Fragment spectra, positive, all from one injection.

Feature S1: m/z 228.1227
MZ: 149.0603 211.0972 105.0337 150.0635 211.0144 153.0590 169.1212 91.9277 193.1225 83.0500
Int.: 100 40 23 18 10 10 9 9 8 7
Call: [M+NH4]+ of C11H14O4, probably 2-(2-Hydroxyethoxy)ethyl benzoate, O=C(OCCOCCO)c1ccccc1. Likely class: Benzene and substituted derivatives. Eluted at 3.4 min.
Possible structures for C11H14O4 [M+NH4]+ (probability): 2-(2-Hydroxyethoxy)ethyl benzoate, O=C(OCCOCCO)c1ccccc1 (0.70); something else (0.30)
Fragment ions: 211.0972 C11H15O4+ (NH3 lost); 169.1212 C10H17O2+ (CHNO2 lost); 149.0603 C9H9O2+ (C2H9NO2 lost); 105.0337 C7H5O+ benzoyl; 83.0500 C5H7O+ (C6H11NO3 lost)

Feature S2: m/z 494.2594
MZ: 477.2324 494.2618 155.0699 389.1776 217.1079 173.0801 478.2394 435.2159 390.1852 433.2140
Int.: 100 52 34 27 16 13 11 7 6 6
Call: Mass differences fit NH3 to 477.2324. Tentative formulas, best first: C26H40NO6S+ 0.11. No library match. Eluted at 4.3 min.

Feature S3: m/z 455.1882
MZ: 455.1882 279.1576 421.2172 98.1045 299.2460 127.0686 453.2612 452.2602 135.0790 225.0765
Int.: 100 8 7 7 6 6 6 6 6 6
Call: Ion formula C20H32NaO10+; adduct and structure open. This ion alone may not settle the call. Eluted at 4.3 min.

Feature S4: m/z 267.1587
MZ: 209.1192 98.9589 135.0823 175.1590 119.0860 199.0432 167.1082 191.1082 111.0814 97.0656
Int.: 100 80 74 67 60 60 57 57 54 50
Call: Fragments with one fitting formula: 119.0860 C9H11+, 111.0814 C7H11O+, 97.0656 C6H9O+. No confident formula. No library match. Eluted at 3.2 min.

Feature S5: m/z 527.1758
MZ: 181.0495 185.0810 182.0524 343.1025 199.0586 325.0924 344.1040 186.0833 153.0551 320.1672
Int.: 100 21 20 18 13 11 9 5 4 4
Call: Tentatively COc1cc(C(=O)OCC2OC(Oc3cc(OC)c(OC)c(OC)c3)C(O)C(O)C2O)cc(OC)c1O or a related isomer (C24H30O13, [M+H]+). Likely class: Tannins. Eluted at 3.3 min.
Possible structures for C24H30O13 [M+H]+ (probability): COc1cc(C(=O)OCC2OC(Oc3cc(OC)c(OC)c(OC)c3)C(O)C(O)C2O)cc(OC)c1O (0.12); COc1cc(OC)c(OC2OC(COC(=O)c3cc(OC)c(O)c(OC)c3)C(O)C(O)C2O)c(OC)c1 (in silico) (0.04); something else (0.84)
Fragment ions: 343.1025 C15H19O9+ (C9H12O4 lost); 325.0924 C15H17O8+; 199.0586 C9H11O5+; 185.0810 C9H13O4+; 181.0495 C9H9O4+; 153.0551 C8H9O3+

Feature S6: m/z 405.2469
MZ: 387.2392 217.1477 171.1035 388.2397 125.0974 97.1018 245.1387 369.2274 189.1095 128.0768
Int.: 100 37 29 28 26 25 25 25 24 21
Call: Best ion formula, uncertain: C21H35F2O5+. This scan alone may not settle the call. Some main peaks are unassigned, so the spectrum may be mixed. Eluted at 4.3 min.

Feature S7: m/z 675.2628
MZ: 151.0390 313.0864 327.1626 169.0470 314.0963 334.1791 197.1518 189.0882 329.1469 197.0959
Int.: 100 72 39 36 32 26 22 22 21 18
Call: Best ion formula, uncertain: C34H43O14+. Eluted at 3.6 min.
Possible structures for C34H42O14 [M+H]+ (probability): COc1cc(CC(CO)C(CO)Cc2ccc(OC3OC(COC(=O)c4ccc(O)c(OC)c4)C(O)C(O)C3O)c(OC)c2)ccc1O (0.15); something else (0.85)
Fragment ions: 329.1469 C12H25O10+; 327.1626 C13H27O9+; 313.0864 C21H13O3+; 197.1518 C12H21O2+; 197.0959 C14H13O+; 151.0390 C8H7O3+

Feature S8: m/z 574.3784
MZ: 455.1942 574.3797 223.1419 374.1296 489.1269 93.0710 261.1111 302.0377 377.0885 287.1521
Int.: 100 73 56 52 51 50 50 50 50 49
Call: Fragments with one fitting formula: 93.0710 C7H9+. No confident formula. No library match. Eluted at 4.2 min.

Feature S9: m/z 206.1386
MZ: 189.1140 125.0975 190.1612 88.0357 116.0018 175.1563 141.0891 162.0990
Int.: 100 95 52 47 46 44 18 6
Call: Ion formula C9H20NO4+; adduct and structure open. This scan alone may not settle the call. Eluted at 3.2 min.

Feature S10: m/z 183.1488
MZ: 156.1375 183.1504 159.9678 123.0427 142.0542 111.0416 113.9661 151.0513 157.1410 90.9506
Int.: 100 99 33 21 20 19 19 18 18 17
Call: Ion formula C10H19N2O+; adduct and structure open. This scan alone may not settle the call. Some main peaks are unassigned, so the spectrum may be mixed. Eluted at 3.4 min.

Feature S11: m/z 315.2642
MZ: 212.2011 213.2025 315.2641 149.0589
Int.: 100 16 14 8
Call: Ion formula C17H35N2O3+; adduct and structure open. This scan alone may not settle the call. Eluted at 4.1 min.
Possible structures for C17H34N2O3 [M+H]+ (probability): 2-[3-(decanoylamino)propyl-dimethylazaniumyl]acetate, CCCCCCCCCC(=O)NCCC[N+](C)(C)CC(=O)[O-] (0.47); something else (0.53)
Fragment ions: 315.2641 C17H35N2O3+ precursor; 212.2011 C13H26NO+ (C4H9NO2 lost); 149.0589 C9H9O2+ (C8H26N2O lost)

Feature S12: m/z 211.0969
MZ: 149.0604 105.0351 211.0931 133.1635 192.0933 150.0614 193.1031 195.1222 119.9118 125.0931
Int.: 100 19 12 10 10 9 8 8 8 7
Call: Best ion formula, uncertain: C11H15O4+. Eluted at 3.4 min.
Possible structures for C11H14O4 [M+H]+ (probability): 2-(2-Hydroxyethoxy)ethyl benzoate, O=C(OCCOCCO)c1ccccc1 (0.38); something else (0.62)
Fragment ions: 149.0604 C9H9O2+ (C2H6O2 lost)

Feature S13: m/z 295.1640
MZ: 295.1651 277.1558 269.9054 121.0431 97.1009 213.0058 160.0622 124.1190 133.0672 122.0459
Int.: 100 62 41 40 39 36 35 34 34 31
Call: Fragments with one fitting formula: 97.1009 C7H13+. No confident formula. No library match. Eluted at 3.3 min.

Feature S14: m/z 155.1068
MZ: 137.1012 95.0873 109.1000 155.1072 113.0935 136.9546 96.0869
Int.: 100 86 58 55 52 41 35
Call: Best ion formula, uncertain: C9H15O2+. Some main peaks are unassigned, so the spectrum may be mixed. Eluted at 3.9 min.

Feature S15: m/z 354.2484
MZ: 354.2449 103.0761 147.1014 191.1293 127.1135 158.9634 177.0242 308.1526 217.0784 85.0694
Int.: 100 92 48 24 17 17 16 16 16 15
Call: Tentative formulas, best first: C16H36NO7+ 0.39. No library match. Eluted at 3.9 min.

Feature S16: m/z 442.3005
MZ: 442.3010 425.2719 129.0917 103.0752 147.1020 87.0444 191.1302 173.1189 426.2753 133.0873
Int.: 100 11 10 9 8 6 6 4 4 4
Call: Mass differences fit NH3 to 425.2719. Fragments with one fitting formula: 87.0444 C4H7O2+. Tentative formulas, best first: C20H44NO9+ 0.46. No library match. Eluted at 3.7 min.

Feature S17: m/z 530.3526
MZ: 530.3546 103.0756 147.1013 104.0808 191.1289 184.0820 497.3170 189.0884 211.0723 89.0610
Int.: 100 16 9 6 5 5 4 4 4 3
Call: Fragments with one fitting formula: 89.0610 C4H9O2+. Commonly read as 89.0610 (polyethylene glycol unit), though other structures fit. No confident formula. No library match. Eluted at 4.1 min.

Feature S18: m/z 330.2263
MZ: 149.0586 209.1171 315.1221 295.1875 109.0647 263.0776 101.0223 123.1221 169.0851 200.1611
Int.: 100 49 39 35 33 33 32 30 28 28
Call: Best ion formula, uncertain: C17H32NO5+. This scan alone may not settle the call. Some main peaks are unassigned, so the spectrum may be mixed. Eluted at 3.9 min.

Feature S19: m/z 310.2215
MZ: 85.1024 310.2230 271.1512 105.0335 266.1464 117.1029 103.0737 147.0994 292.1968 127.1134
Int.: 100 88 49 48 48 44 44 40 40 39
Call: Fragments with one fitting formula: 117.1029 C5H13N2O+, 85.1024 C6H13+. No confident formula. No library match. Eluted at 3.4 min.

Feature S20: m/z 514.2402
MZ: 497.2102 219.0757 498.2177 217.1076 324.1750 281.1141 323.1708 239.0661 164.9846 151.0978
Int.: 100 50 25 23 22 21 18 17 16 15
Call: Mass differences fit NH3 to 497.2102. Tentative formulas, best first: C23H36N3O10+ 0.46. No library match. Eluted at 3.9 min.

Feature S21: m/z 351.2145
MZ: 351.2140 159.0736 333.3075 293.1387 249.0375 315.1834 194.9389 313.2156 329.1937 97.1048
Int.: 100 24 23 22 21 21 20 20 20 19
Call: Best ion formula, uncertain: C20H31O5+. This scan alone may not settle the call. Some main peaks are unassigned, so the spectrum may be mixed. Eluted at 3.5 min.

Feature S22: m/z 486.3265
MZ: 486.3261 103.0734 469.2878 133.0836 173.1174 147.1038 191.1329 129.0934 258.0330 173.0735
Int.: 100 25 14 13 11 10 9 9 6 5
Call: No confident formula. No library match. Eluted at 3.8 min.

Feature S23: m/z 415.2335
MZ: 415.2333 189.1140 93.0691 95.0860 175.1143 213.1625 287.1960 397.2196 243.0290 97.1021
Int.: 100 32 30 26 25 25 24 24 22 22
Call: Best ion formula, uncertain: C21H35O8+. This ion alone may not settle the call. Some main peaks are unassigned, so the spectrum may be mixed. Eluted at 4.4 min.

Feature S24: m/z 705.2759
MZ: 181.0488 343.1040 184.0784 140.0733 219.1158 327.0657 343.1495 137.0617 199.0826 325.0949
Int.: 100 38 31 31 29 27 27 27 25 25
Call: C35H45O15+; most likely C35H44O15 as [M+H]+. No structure assigned. Likely class: Lignan glycosides. This scan alone may not settle the call. Eluted at 3.6 min.
Possible structures for C35H44O15 [M+H]+ (probability): COc1cc(CC(CO)C(CO)Cc2ccc(OC3OC(COC(=O)c4cc(OC)c(O)c(OC)c4)C(O)C(O)C3O)c(OC)c2)ccc1O (in silico) (0.13); something else (0.87)
Fragment ions: 343.1495 C27H19+; 343.1040 C15H19O9+; 327.0657 C21H11O4+; 219.1158 C17H15+; 199.0826 C6H15O7+; 181.0488 C9H9O4+

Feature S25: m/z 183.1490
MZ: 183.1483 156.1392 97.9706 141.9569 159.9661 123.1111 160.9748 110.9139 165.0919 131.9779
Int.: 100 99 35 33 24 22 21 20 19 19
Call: Ion formula C10H19N2O+; adduct and structure open. This scan alone may not settle the call. Some main peaks are unassigned, so the spectrum may be mixed. Eluted at 3.4 min.

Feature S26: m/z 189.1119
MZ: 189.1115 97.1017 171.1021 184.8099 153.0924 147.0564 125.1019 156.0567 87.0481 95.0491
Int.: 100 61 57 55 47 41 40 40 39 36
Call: C9H17O4+; most likely C9H16O4 as [M+H]+. No structure assigned. Some main peaks are unassigned, so the spectrum may be mixed. Eluted at 3.2 min.

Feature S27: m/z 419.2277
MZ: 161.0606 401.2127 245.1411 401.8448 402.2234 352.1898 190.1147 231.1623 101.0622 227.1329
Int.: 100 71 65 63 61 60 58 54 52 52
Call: Best ion formula, uncertain: C20H35O9+. This scan alone may not settle the call. Some main peaks are unassigned, so the spectrum may be mixed. Eluted at 4.2 min.

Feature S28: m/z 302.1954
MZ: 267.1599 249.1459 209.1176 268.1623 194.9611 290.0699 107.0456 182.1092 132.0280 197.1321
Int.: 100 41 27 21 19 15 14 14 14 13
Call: Best ion formula, uncertain: C15H28NO5+. This scan alone may not settle the call. Eluted at 3.2 min.

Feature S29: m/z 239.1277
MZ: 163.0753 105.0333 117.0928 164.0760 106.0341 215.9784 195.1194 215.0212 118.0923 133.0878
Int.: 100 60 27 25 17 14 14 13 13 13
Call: C13H19O4+; most likely C13H18O4 as [M+H]+. No structure assigned. This scan alone may not settle the call. Eluted at 4.2 min.
Possible structures for C13H18O4 [M+H]+ (probability): 1-(2-hydroxypropoxy)propan-2-yl benzoate, CC(O)COCC(C)OC(=O)c1ccccc1 (0.37); 1-(1-hydroxypropan-2-yloxy)propan-2-yl benzoate, CC(CO)OCC(C)OC(=O)c1ccccc1 (0.08); something else (0.55)
Fragment ions: 163.0753 C10H11O2+ (C3H8O2 lost); 105.0333 C7H5O+ (C6H14O3 lost)

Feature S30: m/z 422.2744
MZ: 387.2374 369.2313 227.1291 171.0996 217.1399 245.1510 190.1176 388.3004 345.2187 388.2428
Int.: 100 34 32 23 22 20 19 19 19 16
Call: Ion formula C20H40NO8+; adduct and structure open. This scan alone may not settle the call. Some main peaks are unassigned, so the spectrum may be mixed. Eluted at 4.3 min.

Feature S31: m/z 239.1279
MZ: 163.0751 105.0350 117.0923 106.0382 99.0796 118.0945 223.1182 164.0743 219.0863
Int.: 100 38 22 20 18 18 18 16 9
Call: C13H19O4+; most likely C13H18O4 as [M+H]+. No structure assigned. This scan alone may not settle the call. Eluted at 4.3 min.
Possible structures for C13H18O4 [M+H]+ (probability): 1-(2-hydroxypropoxy)propan-2-yl benzoate, CC(O)COCC(C)OC(=O)c1ccccc1 (0.37); 1-(1-hydroxypropan-2-yloxy)propan-2-yl benzoate, CC(CO)OCC(C)OC(=O)c1ccccc1 (0.08); something else (0.55)
Fragment ions: 163.0751 C10H11O2+ (C3H8O2 lost); 117.0923 C6H13O2+ (C7H6O2 lost); 99.0796 C6H11O+ (C7H8O3 lost)

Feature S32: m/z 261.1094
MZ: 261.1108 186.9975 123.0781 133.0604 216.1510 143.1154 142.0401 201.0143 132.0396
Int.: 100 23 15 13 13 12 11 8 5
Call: Best ion formula, uncertain: C13H18NaO4+. This scan alone may not settle the call. Eluted at 4.1 min.

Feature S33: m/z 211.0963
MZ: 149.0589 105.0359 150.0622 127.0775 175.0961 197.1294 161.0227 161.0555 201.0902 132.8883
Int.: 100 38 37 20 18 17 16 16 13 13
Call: Ion formula C11H15O4+; adduct and structure open. This scan alone may not settle the call. Some main peaks are unassigned, so the spectrum may be mixed. Eluted at 3.4 min.

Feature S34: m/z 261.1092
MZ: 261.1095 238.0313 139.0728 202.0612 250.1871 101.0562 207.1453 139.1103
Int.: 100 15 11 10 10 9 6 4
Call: Best ion formula, uncertain: C13H18NaO4+. This scan alone may not settle the call. Eluted at 4.3 min.

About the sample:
Organism: Homo sapiens
Acquired on: maXis
Method: C18 positive ESI, maXis Q-TOF
Material: skin swab, Arm
Treatment: common beauty products applied
Clinical group: healthy
Time: week 6.5
Data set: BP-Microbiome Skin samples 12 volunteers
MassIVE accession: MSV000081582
